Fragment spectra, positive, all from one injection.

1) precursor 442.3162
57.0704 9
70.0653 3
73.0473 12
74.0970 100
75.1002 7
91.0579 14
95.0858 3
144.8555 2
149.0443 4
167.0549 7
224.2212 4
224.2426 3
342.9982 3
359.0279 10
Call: Tentative composition C24H44NO6+. This ion alone may not settle the call. Confidence 0.82. Observed at 8.3 min.
Assigned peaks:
- 57.0704 C4H9+
- 74.0970 C4H12N+
- 167.0549 C5H11O6+

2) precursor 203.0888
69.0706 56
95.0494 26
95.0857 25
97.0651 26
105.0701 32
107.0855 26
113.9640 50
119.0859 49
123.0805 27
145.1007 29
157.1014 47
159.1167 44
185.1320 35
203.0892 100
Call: Small ions: 157.1014 C12H13+, 119.0859 C9H11+, 105.0701 C8H9+. Observed at 8.3 min.

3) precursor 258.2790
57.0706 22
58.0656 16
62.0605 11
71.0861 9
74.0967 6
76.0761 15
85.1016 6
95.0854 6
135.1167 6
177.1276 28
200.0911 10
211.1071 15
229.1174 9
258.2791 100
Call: Tentative composition C16H36NO+. Confidence 0.81. Observed at 8.3 min.
Assigned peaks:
- 57.0706 C4H9+
- 58.0656 C3H8N+
- 62.0605 C2H8NO+
- 71.0861 C5H11+
- 74.0967 C4H12N+
- 76.0761 C3H10NO+
- 85.1016 C6H13+
- 95.0854 C7H11+
- 258.2791 C16H36NO+ (precursor)

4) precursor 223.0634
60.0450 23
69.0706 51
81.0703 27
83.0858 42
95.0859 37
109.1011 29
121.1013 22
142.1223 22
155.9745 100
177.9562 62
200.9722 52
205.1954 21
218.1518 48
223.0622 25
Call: Small ions: 95.0859 C7H11+, 83.0858 C6H11+, 81.0703 C6H9+. Observed at 8.3 min.

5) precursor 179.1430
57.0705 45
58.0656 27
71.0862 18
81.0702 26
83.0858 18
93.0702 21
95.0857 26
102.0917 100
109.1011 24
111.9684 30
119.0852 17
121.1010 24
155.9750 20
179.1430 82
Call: Ion C12H19O+, likely [M+H]+ of C12H18O; structure open. Confidence 0.83. Observed at 8.4 min.
Assigned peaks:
- 57.0705 C4H9+
- 71.0862 C5H11+
- 81.0702 C6H9+ loss of C6H10O
- 83.0858 C6H11+ loss of C6H8O
- 93.0702 C7H9+ loss of C5H10O
- 95.0857 C7H11+ loss of C5H8O
- 109.1011 C8H13+ loss of C4H6O
- 119.0852 C9H11+ loss of C3H8O
- 121.1010 C9H13+ loss of C3H6O
- 179.1430 C12H19O+ (precursor)

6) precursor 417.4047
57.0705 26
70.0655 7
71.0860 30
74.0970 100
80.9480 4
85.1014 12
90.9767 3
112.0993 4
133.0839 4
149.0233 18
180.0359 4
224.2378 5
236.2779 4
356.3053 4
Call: Candidate ion formulas, none certain: C24H53N2O3+ 0.60. If right, neutral C24H52N2O3, [M+H]+. Under C24H53N2O3+: fragments: 224.2378 C15H30N+, 85.1014 C6H13+, 74.0970 C4H12N+, 71.0860 C5H11+, 70.0655 C4H8N+, 57.0705 C4H9+. Observed at 8.4 min.

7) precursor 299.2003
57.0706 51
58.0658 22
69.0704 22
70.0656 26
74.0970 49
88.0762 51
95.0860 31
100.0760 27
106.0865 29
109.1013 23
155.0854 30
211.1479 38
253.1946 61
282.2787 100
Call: Neutral losses: CH2O2 to 253.1946. Small ions: 109.1013 C8H13+, 106.0865 C4H12NO2+, 95.0860 C7H11+, 88.0762 C4H10NO+, 74.0970 C4H12N+, 70.0656 C4H8N+, 69.0704 C5H9+. Often a marker: 70.0656 (proline immonium); isomers are possible. Observed at 8.5 min.

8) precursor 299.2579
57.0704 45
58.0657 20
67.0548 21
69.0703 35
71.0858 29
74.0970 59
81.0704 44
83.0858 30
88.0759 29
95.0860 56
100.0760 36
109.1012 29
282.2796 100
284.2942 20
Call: Small ions: 109.1012 C8H13+, 95.0860 C7H11+, 88.0759 C4H10NO+, 83.0858 C6H11+, 81.0704 C6H9+, 74.0970 C4H12N+, 71.0858 C5H11+, 69.0703 C5H9+, 67.0548 C5H7+, 58.0657 C3H8N+, 57.0704 C4H9+. Observed at 8.5 min.

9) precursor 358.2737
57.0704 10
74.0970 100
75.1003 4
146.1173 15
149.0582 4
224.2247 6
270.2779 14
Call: Tentative composition C23H36NO2+. This ion alone may not settle the call. Confidence 0.73. Observed at 8.6 min.
Assigned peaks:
- 57.0704 C4H9+
- 74.0970 C4H12N+
- 146.1173 C7H16NO2+

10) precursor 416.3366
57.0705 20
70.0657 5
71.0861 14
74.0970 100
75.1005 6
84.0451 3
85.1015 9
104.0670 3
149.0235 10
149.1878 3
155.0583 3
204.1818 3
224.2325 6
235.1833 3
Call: Tentative composition C23H46NO5+. Confidence 0.64. Observed at 8.7 min.
Assigned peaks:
- 57.0705 C4H9+
- 70.0657 C4H8N+
- 71.0861 C5H11+
- 74.0970 C4H12N+
- 85.1015 C6H13+

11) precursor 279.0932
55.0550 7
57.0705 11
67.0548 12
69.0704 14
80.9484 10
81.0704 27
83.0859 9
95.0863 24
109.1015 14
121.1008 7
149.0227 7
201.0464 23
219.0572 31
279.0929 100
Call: Tentative composition C18H16OP+. The call may need more than this one scan. Observed at 8.7 min.

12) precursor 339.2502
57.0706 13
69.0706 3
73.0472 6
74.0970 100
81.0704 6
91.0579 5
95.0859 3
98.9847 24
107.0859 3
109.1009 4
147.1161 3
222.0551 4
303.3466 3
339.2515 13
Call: Small ions: 81.0704 C6H9+, 74.0970 C4H12N+. Observed at 8.8 min.

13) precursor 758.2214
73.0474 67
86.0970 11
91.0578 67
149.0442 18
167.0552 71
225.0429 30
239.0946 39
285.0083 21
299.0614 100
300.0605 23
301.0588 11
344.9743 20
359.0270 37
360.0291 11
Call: Likely siloxane background ion. Confidence 0.95. Observed at 8.8 min.

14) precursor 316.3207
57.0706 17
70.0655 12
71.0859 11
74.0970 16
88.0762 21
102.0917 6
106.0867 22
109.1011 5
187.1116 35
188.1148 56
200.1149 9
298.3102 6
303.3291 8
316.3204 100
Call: Ion formula C19H42NO2+; adduct and structure open. Observed at 8.8 min.

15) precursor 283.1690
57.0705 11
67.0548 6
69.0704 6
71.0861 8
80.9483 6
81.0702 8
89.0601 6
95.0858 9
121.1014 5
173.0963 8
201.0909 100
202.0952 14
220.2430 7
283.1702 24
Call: Tentative composition C19H23O2+. Confidence 0.80. Observed at 8.8 min.
Assigned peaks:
- 57.0705 C4H9+
- 67.0548 C5H7+
- 69.0704 C5H9+
- 71.0861 C5H11+
- 81.0702 C6H9+
- 95.0858 C7H11+
- 121.1014 C9H13+
- 173.0963 C12H13O+
- 201.0909 C13H13O2+ loss of C6H10
- 283.1702 C19H23O2+ (precursor)

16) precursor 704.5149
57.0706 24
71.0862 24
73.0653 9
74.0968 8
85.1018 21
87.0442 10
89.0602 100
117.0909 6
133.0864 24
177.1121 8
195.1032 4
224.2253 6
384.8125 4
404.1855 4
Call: Tentatively CCCCCCCCCCOCCOCCOCCOCCOCCOCCOCCOCCOCCOCCOCCOCCO or a related isomer (C34H70O13, [M+NH4]+). Likely class: Organooxygen compounds. Confidence 0.57. Observed at 8.8 min.
Assigned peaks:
- 57.0706 C4H9+
- 71.0862 C5H11+
- 73.0653 C4H9O+
- 85.1018 C6H13+
- 87.0442 C4H7O2+
- 89.0602 C4H9O2+
- 117.0909 C6H13O2+
- 133.0864 C6H13O3+
- 177.1121 C8H17O4+
Ranked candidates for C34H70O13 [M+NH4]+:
- CCCCCCCCCCOCCOCCOCCOCCOCCOCCOCCOCCOCCOCCOCCOCCO 57%
- not listed 43%

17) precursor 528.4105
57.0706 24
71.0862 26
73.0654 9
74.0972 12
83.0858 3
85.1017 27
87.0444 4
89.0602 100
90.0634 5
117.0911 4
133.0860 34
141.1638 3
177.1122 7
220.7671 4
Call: [M+NH4]+ of C26H54O9; probably CCCCCCCCCCOCCOCCOCCOCCOCCOCCOCCOCCO or a near isomer. Likely class: Organooxygen compounds. Confidence 0.70. Observed at 8.9 min.
Assigned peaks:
- 57.0706 C4H9+
- 71.0862 C5H11+
- 73.0654 C4H9O+
- 85.1017 C6H13+
- 89.0602 C4H9O2+
- 133.0860 C6H13O3+
- 177.1122 C8H17O4+
Ranked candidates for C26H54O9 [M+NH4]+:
- CCCCCCCCCCOCCOCCOCCOCCOCCOCCOCCOCCO 70%
- not listed 30%

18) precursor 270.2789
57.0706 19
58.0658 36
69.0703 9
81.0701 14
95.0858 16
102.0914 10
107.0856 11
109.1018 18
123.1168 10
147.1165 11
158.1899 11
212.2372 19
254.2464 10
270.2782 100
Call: Small ions: 102.0914 C5H12NO+, 69.0703 C5H9+. Observed at 8.9 min.

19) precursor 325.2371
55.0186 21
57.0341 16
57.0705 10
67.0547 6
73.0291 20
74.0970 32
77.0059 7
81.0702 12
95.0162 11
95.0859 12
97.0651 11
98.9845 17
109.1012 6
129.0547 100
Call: Tentative composition C19H33O4+. Confidence 0.83. Observed at 8.9 min.
Assigned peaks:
- 55.0186 C3H3O+
- 57.0341 C3H5O+
- 57.0705 C4H9+
- 67.0547 C5H7+
- 73.0291 C3H5O2+
- 81.0702 C6H9+
- 95.0859 C7H11+
- 97.0651 C6H9O+
- 109.1012 C8H13+
- 129.0547 C6H9O3+

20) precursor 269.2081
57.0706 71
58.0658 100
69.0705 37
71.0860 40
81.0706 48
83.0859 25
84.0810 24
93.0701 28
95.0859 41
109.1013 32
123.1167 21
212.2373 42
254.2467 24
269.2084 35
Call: Small ions: 71.0860 C5H11+, 69.0705 C5H9+. Observed at 9.0 min.

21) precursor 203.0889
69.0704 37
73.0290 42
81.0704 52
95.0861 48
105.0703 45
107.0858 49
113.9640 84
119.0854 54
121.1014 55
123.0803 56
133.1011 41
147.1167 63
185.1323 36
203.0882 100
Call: Small ions: 105.0703 C8H9+. Observed at 9.0 min.

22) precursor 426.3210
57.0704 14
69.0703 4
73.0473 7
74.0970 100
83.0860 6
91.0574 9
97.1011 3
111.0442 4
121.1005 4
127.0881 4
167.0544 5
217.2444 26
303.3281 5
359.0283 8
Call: Tentative composition C24H44NO5+. Confidence 0.85. Observed at 9.0 min.
Assigned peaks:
- 57.0704 C4H9+
- 69.0703 C5H9+
- 74.0970 C4H12N+
- 83.0860 C6H11+

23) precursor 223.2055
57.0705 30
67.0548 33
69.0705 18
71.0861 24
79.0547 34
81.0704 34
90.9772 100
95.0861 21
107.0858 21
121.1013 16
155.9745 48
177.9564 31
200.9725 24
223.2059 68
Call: Ion formula C15H27O+; adduct and structure open. Confidence 0.97. Observed at 9.1 min.
Assigned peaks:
- 57.0705 C4H9+
- 67.0548 C5H7+
- 69.0705 C5H9+
- 71.0861 C5H11+
- 79.0547 C6H7+
- 81.0704 C6H9+
- 95.0861 C7H11+
- 107.0858 C8H11+
- 121.1013 C9H13+
- 223.2059 C15H27O+ (precursor)
Ranked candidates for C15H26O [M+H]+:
- Bisabolol, CC(C)=CCCC(C)(O)C1CC=C(C)CC1 25%
- Guaiol(-), CC1CCC(C(C)(C)O)CC2=C1CCC2C 16%
- not listed 59%

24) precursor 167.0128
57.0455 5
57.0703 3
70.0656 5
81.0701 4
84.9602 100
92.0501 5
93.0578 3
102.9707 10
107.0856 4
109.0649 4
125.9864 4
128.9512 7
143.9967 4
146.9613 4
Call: Probably not a sample metabolite as such: calcium adduct ion, CaC5H7N2O2+. This scan alone may not settle the call. Confidence 0.74. Observed at 9.1 min.

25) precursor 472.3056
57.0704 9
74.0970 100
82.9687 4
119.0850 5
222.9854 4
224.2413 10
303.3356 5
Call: Candidate ion formulas, none certain: C28H42NO5+ 0.55. Under C28H42NO5+: main product ions: 119.0850 C9H11+, 74.0970 C4H12N+, 57.0704 C4H9+. Observed at 9.1 min.

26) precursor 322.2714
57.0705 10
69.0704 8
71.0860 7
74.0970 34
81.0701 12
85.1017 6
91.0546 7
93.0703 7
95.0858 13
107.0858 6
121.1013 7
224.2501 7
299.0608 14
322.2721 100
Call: Small ions: 121.1013 C9H13+, 107.0858 C8H11+, 95.0858 C7H11+, 93.0703 C7H9+, 91.0546 C7H7+, 85.1017 C6H13+, 81.0701 C6H9+, 74.0970 C4H12N+, 71.0860 C5H11+, 69.0704 C5H9+, 57.0705 C4H9+. Often a marker: 91.0546 (benzyl or tropylium); isomers are possible. Observed at 9.1 min.

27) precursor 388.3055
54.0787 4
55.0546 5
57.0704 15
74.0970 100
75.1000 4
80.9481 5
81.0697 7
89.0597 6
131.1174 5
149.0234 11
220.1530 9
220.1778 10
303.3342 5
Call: Tentative composition C21H42NO5+. Confidence 0.77. Observed at 9.1 min.
Assigned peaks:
- 55.0546 C4H7+
- 57.0704 C4H9+
- 74.0970 C4H12N+
- 81.0697 C6H9+

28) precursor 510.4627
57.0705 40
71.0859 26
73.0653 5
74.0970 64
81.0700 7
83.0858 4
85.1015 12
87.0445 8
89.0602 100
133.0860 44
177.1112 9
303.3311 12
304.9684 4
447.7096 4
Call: Small ions: 133.0860 C6H13O3+, 89.0602 C4H9O2+, 87.0445 C4H7O2+, 85.1015 C6H13+, 81.0700 C6H9+, 74.0970 C4H12N+, 73.0653 C4H9O+, 71.0859 C5H11+. Often a marker: 133.0860 (polyethylene glycol unit), 89.0602 (polyethylene glycol unit); isomers are possible. Observed at 9.2 min.

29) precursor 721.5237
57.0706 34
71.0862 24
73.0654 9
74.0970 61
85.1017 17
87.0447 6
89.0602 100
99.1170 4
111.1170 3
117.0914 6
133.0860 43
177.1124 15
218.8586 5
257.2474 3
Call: Small ions: 133.0860 C6H13O3+, 117.0914 C6H13O2+, 89.0602 C4H9O2+, 87.0447 C4H7O2+, 85.1017 C6H13+, 74.0970 C4H12N+, 73.0654 C4H9O+, 71.0862 C5H11+. Often a marker: 133.0860 (polyethylene glycol unit), 89.0602 (polyethylene glycol unit); isomers are possible. Observed at 9.2 min.

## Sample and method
Source given for the study: environmental samples
Mass spectrometer: Q Exactive HF
Preparation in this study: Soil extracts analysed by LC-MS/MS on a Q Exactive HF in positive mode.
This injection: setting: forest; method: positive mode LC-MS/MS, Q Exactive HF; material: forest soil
Data set: Tuebingen Forest Soil Meta-Metabolome
MassIVE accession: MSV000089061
